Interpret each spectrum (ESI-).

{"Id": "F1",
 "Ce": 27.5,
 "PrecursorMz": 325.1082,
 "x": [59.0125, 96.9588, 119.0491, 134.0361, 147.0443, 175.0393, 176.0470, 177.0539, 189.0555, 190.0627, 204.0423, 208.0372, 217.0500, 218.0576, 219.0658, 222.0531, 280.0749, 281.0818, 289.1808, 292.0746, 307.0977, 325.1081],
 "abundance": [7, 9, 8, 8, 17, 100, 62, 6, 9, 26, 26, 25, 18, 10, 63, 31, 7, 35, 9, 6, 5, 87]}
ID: Ion C19H17O5-, likely [M-H]- of C19H18O5; structure open.

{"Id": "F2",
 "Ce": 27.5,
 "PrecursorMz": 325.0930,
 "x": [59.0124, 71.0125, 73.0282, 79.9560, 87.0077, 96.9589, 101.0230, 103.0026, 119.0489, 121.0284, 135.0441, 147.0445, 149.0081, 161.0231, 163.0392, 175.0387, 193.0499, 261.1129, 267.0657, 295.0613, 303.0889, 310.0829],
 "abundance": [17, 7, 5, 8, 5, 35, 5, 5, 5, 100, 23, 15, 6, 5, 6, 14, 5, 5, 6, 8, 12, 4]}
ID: Ion C15H17O8-, likely [M-H]- of C15H18O8; structure open.

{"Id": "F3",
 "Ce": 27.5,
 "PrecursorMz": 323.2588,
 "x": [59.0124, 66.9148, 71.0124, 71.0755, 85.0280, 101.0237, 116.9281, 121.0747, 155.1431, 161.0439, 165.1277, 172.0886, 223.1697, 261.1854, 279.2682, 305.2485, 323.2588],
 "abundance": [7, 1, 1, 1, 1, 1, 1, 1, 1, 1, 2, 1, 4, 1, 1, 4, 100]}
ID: Best ion formula, uncertain: C20H35O3-.

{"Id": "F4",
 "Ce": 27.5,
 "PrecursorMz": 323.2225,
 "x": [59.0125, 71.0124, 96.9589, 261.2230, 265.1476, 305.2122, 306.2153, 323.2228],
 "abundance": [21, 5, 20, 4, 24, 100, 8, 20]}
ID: Precursor loses H2O to 305.2122. Formula candidates: C19H31O4- (27% of fragment height). If right, neutral C19H32O4, [M-H]-. Under C19H31O4-: assigned ions: 305.2122 C19H29O3-, 261.2230 C18H29O-. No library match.

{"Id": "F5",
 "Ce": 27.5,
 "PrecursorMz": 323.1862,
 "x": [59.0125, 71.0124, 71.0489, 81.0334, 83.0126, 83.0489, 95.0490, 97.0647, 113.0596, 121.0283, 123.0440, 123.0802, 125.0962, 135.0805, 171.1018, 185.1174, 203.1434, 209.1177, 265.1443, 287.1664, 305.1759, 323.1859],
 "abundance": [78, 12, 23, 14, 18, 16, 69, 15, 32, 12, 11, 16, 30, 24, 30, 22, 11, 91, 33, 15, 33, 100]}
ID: Precursor loses H2O to 305.1759, 2 H2O to 287.1664. Formula: undetermined. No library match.

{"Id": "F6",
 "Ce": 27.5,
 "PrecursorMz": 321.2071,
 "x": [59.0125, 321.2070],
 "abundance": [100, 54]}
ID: Ion C19H29O4-, likely [M-H]- of C19H30O4; structure open.

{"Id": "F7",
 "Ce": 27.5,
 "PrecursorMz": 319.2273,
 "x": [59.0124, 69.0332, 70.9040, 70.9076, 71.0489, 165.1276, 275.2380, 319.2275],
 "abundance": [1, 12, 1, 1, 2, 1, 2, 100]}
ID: Ion C20H31O3-, likely [M-H]- of C20H32O3; structure open.

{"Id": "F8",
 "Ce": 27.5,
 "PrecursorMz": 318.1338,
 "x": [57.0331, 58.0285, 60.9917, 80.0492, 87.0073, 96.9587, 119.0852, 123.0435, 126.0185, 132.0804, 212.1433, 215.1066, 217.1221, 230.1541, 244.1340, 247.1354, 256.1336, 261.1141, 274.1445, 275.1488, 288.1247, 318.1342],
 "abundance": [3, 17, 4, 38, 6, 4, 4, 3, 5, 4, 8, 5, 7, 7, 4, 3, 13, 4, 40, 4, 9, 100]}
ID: Likely metal adduct ion.

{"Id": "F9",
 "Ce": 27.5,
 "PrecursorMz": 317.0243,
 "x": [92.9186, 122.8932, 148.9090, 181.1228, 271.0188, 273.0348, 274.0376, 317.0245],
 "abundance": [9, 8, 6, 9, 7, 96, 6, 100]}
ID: Precursor loses CO2 to 273.0348. Formula candidates: C14H9N2O5S- (34% of fragment height). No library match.

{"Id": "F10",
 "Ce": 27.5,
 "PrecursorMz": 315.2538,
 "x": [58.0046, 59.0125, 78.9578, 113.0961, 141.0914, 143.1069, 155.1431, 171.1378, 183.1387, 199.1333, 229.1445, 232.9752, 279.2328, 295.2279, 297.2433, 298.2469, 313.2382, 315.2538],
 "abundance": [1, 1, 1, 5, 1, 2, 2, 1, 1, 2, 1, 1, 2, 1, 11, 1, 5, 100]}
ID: Best ion formula, uncertain: C18H35O4-. The call may need more than this one scan.

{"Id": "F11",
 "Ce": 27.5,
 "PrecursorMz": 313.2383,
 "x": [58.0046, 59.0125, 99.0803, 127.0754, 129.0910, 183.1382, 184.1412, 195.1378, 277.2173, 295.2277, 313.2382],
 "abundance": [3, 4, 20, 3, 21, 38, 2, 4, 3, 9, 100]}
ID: Best ion formula, uncertain: C18H33O4-. The call may need more than this one scan.

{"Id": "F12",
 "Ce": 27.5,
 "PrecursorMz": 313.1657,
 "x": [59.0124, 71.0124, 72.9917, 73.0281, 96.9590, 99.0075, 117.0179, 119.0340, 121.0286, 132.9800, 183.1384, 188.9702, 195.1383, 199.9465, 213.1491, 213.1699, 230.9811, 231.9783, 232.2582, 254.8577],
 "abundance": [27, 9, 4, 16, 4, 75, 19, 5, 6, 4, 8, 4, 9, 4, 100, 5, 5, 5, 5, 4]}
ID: Ion formula C16H25O6-; adduct and structure open.

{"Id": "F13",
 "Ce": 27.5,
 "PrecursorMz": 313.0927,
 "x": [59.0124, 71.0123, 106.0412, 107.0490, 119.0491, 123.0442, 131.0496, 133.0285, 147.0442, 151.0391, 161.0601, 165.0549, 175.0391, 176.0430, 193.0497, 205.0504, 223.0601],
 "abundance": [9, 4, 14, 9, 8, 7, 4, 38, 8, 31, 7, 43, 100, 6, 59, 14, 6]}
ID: Ion C14H17O8-, likely [M-H]- of C14H18O8; structure open.

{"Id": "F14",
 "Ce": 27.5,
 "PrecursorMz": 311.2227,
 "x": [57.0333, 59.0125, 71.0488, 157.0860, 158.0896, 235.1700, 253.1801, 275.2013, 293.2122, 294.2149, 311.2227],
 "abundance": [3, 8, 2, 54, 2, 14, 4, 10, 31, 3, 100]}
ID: Best ion formula, uncertain: C18H31O4-. The call may need more than this one scan.

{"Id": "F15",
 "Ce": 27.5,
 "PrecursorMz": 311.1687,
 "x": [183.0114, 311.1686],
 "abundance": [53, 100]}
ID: Best ion formula, uncertain: C17H27O3S-. The call may need more than this one scan.

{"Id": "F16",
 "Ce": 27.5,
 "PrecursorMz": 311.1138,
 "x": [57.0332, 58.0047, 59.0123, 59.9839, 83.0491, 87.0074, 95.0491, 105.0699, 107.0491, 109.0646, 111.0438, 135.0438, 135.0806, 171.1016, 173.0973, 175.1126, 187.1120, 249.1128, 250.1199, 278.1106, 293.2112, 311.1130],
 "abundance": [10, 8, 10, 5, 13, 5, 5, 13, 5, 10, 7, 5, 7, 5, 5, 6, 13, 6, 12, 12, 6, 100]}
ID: Ion formula C15H19O7-; adduct and structure open.

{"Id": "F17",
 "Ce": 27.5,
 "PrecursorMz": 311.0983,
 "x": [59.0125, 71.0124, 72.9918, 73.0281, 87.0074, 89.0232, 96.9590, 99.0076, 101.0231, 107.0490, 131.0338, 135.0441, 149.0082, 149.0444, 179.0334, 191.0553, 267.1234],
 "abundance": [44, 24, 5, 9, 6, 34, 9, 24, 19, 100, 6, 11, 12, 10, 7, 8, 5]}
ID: Best ion formula, uncertain: C11H19O10-.

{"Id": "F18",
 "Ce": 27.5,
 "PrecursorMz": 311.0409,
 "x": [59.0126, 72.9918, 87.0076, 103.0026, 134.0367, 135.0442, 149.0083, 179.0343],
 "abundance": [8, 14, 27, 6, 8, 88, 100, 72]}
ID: Best ion formula, uncertain: C13H11O9-. The call may need more than this one scan.

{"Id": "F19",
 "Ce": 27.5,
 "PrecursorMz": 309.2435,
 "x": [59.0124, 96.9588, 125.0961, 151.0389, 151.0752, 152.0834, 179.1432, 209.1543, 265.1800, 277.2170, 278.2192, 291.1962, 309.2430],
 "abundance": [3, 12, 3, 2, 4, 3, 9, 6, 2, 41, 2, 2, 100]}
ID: Precursor loses CH4O to 277.2170. Formula: undetermined. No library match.

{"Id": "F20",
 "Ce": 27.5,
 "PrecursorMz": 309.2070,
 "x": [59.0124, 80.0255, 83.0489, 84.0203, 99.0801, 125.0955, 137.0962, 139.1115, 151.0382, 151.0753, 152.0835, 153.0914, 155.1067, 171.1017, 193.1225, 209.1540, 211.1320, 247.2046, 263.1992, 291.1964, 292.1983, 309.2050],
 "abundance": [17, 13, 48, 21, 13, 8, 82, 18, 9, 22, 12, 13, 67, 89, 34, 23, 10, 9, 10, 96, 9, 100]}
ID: Precursor loses H2O to 291.1964. Small ions: 152.0835 C7H10N3O-, 80.0255 C3H2N3-. Formula: undetermined. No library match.

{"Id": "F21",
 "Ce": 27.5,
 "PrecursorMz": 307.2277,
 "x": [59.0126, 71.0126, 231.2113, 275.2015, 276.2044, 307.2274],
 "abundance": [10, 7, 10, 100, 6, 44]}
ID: Precursor loses CH4O to 275.2015. Formula candidates: C19H31O3- (33% of fragment height). If right, neutral C19H32O3, [M-H]-. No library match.

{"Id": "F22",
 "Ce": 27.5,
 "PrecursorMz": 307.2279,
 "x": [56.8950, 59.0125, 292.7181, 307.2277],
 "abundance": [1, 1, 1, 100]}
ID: Best ion formula, uncertain: C19H31O3-.

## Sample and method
Source given for the study: Taraxacum mongolicum
Instrument: Q Exactive
Study: Reference metabolome of Taraxacum mongolicum, several tissues, redundant spectra removed
